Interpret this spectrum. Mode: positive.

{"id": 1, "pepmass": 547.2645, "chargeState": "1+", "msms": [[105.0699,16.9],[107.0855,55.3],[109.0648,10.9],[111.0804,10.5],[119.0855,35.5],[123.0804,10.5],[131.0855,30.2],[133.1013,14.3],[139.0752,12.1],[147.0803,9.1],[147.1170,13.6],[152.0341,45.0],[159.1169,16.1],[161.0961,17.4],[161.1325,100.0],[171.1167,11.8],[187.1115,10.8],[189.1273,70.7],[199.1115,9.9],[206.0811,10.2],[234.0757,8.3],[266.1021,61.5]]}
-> C28H39N2O9+; most likely C28H38N2O9 as [M+H]+. No structure assigned. RT = 5.0 min.
Candidates for C28H38N2O9 [M+H]+, with the chance of each: 17-O-Demethylgeldanamycin, COC1C=CC=C(C)C(=O)NC2=CC(=O)C(=O)C(=C2O)CC(C)CC(OC)C(O)C(C)C=C(C)C1OC(N)=O (0.14); 8-demethylgeldanamycin, COC1=C2CC(C)CC(OC)C(O)C(C)C=CC(OC(N)=O)C(OC)C=CC=C(C)C(O)=NC(=CC1=O)C2=O (0.11); COC1CCC=C(C)C(=O)NC2=CC(=O)C(=O)C(=C2O)C2OC(C(C)C=C(C)C1OC(N)=O)C(OC)CC2C (0.08); COC1C=CC=C(C)C(O)=NC2=CC(=O)C=C(C2=O)C(OC)C(C)CC(O)C(O)C(C)C=C(C)C1OC(N)=O (0.08); COC1CC(C)C(OC)C2=CC(=O)C=C(NC(=O)C(C)=CC=CC(O)C(OC(N)=O)C(C)=CC(C)C1O)C2=O (0.04); none of these (0.55)
Peaks: 105.0699: C8H9+; 107.0855: C8H11+; 109.0648: C7H9O+; 111.0804: C7H11O+; 119.0855: C9H11+; 123.0804: C8H11O+; 131.0855: C10H11+; 133.1013: C10H13+; 139.0752: C8H11O2+; 147.0803: C10H11O+; 147.1170: C11H15+; 152.0341: C7H6NO3+; 159.1169: C12H15+; 161.0961: C11H13O+; 161.1325: C12H17+; 171.1167: C13H15+; 187.1115: C13H15O+; 189.1273: C13H17O+; 199.1115: C14H15O+; 206.0811: C11H12NO3+; 234.0757: C12H12NO4+; 266.1021: C13H16NO5+

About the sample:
Species: Streptomyces sp.
MS platform: Q Exactive
Preparation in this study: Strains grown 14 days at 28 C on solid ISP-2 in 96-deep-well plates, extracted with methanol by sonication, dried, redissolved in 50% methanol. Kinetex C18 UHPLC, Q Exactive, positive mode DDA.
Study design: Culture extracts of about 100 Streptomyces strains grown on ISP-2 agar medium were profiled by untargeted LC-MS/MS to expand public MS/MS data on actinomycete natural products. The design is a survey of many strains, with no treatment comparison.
Sample: extract: methanol; method: C18 reversed phase, positive mode DDA, Q Exactive; medium: ISP-2 agar; time: 14 days; material: culture extract
Study: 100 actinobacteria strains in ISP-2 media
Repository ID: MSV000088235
